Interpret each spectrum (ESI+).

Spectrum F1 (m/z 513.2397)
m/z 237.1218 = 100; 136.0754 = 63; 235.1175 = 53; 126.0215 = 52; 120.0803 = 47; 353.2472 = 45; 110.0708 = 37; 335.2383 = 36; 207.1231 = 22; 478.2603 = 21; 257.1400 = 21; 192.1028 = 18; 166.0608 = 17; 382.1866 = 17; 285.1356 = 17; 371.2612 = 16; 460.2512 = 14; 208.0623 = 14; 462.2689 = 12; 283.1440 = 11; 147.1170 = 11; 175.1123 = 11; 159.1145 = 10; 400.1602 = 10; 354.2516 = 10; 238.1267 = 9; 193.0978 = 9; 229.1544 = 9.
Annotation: Fragments with one fitting formula: 147.1170 C11H15+, 136.0754 C8H10NO+, 110.0708 C5H8N3+. Often a marker: 136.0754 (tyrosine immonium), 110.0708 (histidine immonium); isomers are possible. RT = 3.8 min

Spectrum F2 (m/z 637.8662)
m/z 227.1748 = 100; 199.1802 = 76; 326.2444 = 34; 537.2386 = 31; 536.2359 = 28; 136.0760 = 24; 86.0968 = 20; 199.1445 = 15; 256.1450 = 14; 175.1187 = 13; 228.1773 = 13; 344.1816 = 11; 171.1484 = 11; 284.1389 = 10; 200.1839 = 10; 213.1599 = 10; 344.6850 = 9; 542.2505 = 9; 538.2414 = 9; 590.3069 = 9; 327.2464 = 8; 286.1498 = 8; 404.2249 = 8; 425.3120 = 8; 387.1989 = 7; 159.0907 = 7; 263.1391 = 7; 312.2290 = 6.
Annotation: Fragments with one fitting formula: 159.0907 C10H11N2+, 136.0760 C8H10NO+, 86.0968 C5H12N+. Often a marker: 136.0760 (tyrosine immonium), 86.0968 (leucine or isoleucine immonium); isomers are possible. RT = 3.9 min

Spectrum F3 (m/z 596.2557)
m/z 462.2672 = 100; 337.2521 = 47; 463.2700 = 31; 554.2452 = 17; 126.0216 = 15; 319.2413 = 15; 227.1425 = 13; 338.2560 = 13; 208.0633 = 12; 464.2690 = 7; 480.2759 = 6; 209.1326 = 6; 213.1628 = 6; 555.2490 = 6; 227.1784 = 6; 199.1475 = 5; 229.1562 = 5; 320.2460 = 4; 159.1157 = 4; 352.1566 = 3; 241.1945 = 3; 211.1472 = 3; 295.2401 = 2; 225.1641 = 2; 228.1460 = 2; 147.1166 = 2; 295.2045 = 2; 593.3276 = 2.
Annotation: [M+H]+ of C26H45NO10S2; a weak lead is 3-Sulfocholyltaurine, CC(CCC(=O)NCCS(=O)(=O)O)C1CCC2C3C(O)CC4CC(OS(=O)(=O)O)CCC4(C)C3CC(O)C12C or something close to it. Class: Steroids and steroid derivatives. (p = 0.52). RT = 3.9 min.
Candidates for C26H45NO10S2 [M+H]+, with the chance of each: 3-Sulfocholyltaurine, CC(CCC(=O)NCCS(=O)(=O)O)C1CCC2C3C(O)CC4CC(OS(=O)(=O)O)CCC4(C)C3CC(O)C12C, p=40%; CC(CCC(=O)NCCS(=O)(=O)O)C1CCC2C3C(OS(=O)(=O)O)CC4CC(O)CCC4(C)C3CC(O)C12C, p=13%; CC(CCC(=O)NCCS(=O)(=O)O)C1CCC2C3C(OS(=O)(=O)O)C(O)C4CC(O)CCC4(C)C3CCC12C, p=6%; something else, p=41%
Fragment ions: 126.0216 C2H8NO3S+; 199.1475 C15H19+; 208.0633 C7H14NO4S+; 209.1326 C16H17+; 213.1628 C16H21+; 227.1425 C16H19O+; 227.1784 C17H23+; 319.2413 C24H31+; 337.2521 C24H33O+; 462.2672 C22H40NO9+; 554.2452 C24H44NO9S2+

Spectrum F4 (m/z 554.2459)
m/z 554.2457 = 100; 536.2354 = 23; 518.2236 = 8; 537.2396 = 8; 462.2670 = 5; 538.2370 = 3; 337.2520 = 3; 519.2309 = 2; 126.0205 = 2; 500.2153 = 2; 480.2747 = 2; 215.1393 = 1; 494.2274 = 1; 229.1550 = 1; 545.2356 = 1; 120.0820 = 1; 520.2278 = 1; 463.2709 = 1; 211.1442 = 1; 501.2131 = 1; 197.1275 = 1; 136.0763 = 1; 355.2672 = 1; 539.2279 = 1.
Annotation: Neutral losses: H2O to 536.2354, 2 H2O to 518.2236. RT = 4.0 min

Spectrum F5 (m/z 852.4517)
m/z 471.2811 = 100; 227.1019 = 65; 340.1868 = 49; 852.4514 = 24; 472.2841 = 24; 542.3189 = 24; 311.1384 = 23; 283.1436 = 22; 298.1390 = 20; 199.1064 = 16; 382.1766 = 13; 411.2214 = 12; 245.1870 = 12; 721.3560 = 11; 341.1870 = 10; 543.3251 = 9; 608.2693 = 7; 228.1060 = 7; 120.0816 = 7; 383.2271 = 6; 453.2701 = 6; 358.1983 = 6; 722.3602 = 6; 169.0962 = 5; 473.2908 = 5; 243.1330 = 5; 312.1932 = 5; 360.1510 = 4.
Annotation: Best ion formula, uncertain: C43H62N7O11+. (p = 0.69). RT = 4.1 min.
Fragment ions: 169.0962 C8H13N2O2+; 199.1064 C9H15N2O3+; 227.1019 C10H15N2O4+; 243.1330 C11H19N2O4+; 283.1436 C17H19N2O2+; 298.1390 C13H20N3O5+; 311.1384 C18H19N2O3+; 312.1932 C16H22N7+; 358.1983 C17H24N7O2+; 360.1510 C13H22N5O7+; 471.2811 C22H39N4O7+; 608.2693 C31H38N5O8+; 852.4514 C43H62N7O11+ precursor

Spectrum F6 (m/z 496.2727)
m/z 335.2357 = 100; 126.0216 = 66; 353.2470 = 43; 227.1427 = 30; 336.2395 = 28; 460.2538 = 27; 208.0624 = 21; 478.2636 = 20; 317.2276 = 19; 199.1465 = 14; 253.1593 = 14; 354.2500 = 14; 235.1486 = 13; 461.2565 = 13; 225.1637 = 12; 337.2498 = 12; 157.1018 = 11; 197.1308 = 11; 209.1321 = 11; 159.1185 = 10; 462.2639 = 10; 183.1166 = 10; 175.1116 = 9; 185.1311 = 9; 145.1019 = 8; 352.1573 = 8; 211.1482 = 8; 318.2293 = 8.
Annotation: [M+H-H2O]+ of C26H43NO7S; a weak lead is 7-oxo-taurodeoxycholate, CC(CCC(=O)NCCS(=O)(=O)O)C1CCC2C3C(=O)CC4CC(O)CCC4(C)C3CC(O)C12C or something close to it. Class: Steroids and steroid derivatives. (p = 0.52). RT = 4.1 min.
Candidates, with the chance of each: 7-oxo-taurodeoxycholate, CC(CCC(=O)NCCS(=O)(=O)O)C1CCC2C3C(=O)CC4CC(O)CCC4(C)C3CC(O)C12C as [M+H-H2O]+, p=28%; CC(CCC(=O)NCCS(=O)(=O)O)C1CCC2C3=CCC4CC(O)CCC4(C)C3CC(=O)C21C as [M+H]+ (in silico), p=9%; something else, p=63%
Fragment ions: 126.0216 C2H8NO3S+; 175.1116 C12H15O+; 183.1166 C14H15+; 185.1311 C14H17+; 208.0624 C7H14NO4S+; 209.1321 C16H17+; 211.1482 C16H19+; 225.1637 C17H21+; 227.1427 C16H19O+; 335.2357 C24H31O+; 352.1573 C18H26NO4S+; 353.2470 C24H33O2+

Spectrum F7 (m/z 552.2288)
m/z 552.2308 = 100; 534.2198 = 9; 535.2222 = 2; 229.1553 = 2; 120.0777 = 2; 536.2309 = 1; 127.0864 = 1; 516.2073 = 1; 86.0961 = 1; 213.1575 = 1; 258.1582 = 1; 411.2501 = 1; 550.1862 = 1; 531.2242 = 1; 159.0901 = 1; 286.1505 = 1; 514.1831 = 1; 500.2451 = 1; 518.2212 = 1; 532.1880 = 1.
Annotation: Neutral losses: 2 H2O to 516.2073. Fragments with one fitting formula: 127.0864 C6H11N2O+, 86.0961 C5H12N+. RT = 4.1 min

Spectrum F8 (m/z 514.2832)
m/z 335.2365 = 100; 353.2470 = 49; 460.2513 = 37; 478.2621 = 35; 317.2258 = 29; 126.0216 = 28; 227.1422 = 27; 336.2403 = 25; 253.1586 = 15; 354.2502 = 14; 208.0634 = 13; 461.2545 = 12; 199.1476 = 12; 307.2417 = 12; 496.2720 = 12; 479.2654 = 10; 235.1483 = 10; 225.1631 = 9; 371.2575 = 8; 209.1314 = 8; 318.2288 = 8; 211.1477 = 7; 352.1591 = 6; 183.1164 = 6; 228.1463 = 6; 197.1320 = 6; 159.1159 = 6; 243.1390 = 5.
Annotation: Likely 7-oxo-taurodeoxycholate, CC(CCC(=O)NCCS(=O)(=O)O)C1CCC2C3C(=O)CC4CC(O)CCC4(C)C3CC(O)C12C (C26H43NO7S, [M+H]+). Class: Steroids and steroid derivatives. (p = 0.70). RT = 4.1 min.
Candidates for C26H43NO7S [M+H]+, with the chance of each: 7-oxo-taurodeoxycholate, CC(CCC(=O)NCCS(=O)(=O)O)C1CCC2C3C(=O)CC4CC(O)CCC4(C)C3CC(O)C12C, p=70%; something else, p=30%
Fragment ions: 126.0216 C2H8NO3S+; 159.1159 C12H15+; 183.1164 C14H15+; 197.1320 C15H17+; 199.1476 C15H19+; 208.0634 C7H14NO4S+; 209.1314 C16H17+; 211.1477 C16H19+; 225.1631 C17H21+; 227.1422 C16H19O+; 235.1483 C18H19+; 253.1586 C18H21O+; 307.2417 C23H31+; 317.2258 C24H29+; 335.2365 C24H31O+; 353.2470 C24H33O2+; 371.2575 C24H35O3+; 460.2513 C26H38NO4S+; 478.2621 C26H40NO5S+; 496.2720 C26H42NO6S+

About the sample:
Organism: Mus musculus
MS platform: impact
Method: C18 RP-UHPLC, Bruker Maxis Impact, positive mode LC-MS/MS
Tags: GNPS, Metabolomics, mus musculus
Accession: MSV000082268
